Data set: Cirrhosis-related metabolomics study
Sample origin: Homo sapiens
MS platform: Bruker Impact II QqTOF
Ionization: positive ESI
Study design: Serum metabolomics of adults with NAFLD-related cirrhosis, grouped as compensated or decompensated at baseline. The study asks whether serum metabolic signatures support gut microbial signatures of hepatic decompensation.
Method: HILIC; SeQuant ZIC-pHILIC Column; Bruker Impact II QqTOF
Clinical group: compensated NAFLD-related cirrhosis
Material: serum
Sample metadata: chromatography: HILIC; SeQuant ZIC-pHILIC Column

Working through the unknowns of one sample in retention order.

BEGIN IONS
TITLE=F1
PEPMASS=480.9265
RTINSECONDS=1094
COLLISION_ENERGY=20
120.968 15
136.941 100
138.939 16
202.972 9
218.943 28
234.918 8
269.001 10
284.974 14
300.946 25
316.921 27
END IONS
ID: Likely inorganic or metal-containing ion.

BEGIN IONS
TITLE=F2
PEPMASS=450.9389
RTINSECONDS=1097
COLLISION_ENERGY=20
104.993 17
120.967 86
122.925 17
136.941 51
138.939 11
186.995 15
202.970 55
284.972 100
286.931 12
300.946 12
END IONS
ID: Likely inorganic or metal-containing ion.

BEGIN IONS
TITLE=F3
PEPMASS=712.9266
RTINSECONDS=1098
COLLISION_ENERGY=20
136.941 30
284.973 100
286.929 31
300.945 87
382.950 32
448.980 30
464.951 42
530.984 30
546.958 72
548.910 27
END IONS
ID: Reads as salt cluster ion (C13H22O18PNa6K2+).

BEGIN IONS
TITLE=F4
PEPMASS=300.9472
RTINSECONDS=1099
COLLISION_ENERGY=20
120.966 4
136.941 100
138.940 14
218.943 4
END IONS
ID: Likely inorganic or metal-containing ion.

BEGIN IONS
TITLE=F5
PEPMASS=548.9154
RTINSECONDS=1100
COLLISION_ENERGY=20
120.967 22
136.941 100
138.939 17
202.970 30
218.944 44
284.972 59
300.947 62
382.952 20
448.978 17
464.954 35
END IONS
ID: Likely inorganic or metal-containing ion.

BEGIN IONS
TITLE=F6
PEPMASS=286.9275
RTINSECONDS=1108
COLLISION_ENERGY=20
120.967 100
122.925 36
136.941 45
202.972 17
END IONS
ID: Likely inorganic or metal-containing ion.

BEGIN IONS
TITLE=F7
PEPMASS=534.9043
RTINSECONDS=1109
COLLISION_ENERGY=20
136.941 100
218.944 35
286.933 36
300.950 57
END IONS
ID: Likely inorganic or metal-containing ion.

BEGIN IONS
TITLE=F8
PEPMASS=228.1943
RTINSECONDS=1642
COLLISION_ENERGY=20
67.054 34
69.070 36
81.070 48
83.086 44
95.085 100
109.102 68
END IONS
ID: Ion formula C13H26NO2+; adduct and structure open. A better scan would help confirm this.
Peak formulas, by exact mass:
67.054 C5H7+
69.070 C5H9+
81.070 C6H9+
83.086 C6H11+
95.085 C7H11+
109.102 C8H13+

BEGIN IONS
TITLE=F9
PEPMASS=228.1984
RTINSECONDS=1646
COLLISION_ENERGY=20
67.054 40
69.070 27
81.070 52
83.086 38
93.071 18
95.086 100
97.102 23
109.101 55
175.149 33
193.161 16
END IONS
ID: Ion formula C13H26NO2+; adduct and structure open. A better scan would help confirm this.
Peak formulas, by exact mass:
67.054 C5H7+
69.070 C5H9+
81.070 C6H9+
83.086 C6H11+
93.071 C7H9+
95.086 C7H11+
97.102 C7H13+
109.101 C8H13+
175.149 C13H19+ loss of 2 H2O + NH3
193.161 C13H21O+ loss of H2O + NH3

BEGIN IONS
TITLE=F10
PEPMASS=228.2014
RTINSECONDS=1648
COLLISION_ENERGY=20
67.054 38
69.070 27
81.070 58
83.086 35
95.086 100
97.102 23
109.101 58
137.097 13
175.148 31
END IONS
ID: No confident match or formula.

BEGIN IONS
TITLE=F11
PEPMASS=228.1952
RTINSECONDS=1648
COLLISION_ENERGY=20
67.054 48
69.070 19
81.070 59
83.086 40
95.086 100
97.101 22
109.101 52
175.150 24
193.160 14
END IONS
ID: Ion formula C13H26NO2+; adduct and structure open. Class: Fatty Acyls. A better scan would help confirm this.
Peak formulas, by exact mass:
67.054 C5H7+
69.070 C5H9+
81.070 C6H9+
83.086 C6H11+
95.086 C7H11+
97.101 C7H13+
109.101 C8H13+
175.150 C13H19+ loss of 2 H2O + NH3
193.160 C13H21O+ loss of H2O + NH3

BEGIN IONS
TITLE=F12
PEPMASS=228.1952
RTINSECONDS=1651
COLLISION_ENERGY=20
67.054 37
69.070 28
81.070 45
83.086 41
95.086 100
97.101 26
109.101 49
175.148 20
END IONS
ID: Ion formula C13H26NO2+; adduct and structure open. A better scan would help confirm this.
Peak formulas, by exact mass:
67.054 C5H7+
69.070 C5H9+
81.070 C6H9+
83.086 C6H11+
95.086 C7H11+
97.101 C7H13+
109.101 C8H13+
175.148 C13H19+ loss of 2 H2O + NH3

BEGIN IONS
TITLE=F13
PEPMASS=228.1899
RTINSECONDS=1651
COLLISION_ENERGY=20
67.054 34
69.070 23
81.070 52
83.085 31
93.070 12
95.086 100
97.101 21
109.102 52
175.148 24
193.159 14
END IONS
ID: Not annotated.

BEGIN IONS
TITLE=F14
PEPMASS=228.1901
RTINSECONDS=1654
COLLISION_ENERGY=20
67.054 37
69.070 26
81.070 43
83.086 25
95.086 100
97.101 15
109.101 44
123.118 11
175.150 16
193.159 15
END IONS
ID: Unknown.

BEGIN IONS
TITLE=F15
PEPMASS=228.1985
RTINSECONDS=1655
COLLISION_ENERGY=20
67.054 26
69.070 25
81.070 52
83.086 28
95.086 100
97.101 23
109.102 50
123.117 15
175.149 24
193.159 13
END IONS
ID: Ion formula C13H26NO2+; adduct and structure open. A better scan would help confirm this.
Peak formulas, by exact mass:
67.054 C5H7+
69.070 C5H9+
81.070 C6H9+
83.086 C6H11+
95.086 C7H11+
97.101 C7H13+
109.102 C8H13+
123.117 C9H15+
175.149 C13H19+ loss of 2 H2O + NH3
193.159 C13H21O+ loss of H2O + NH3
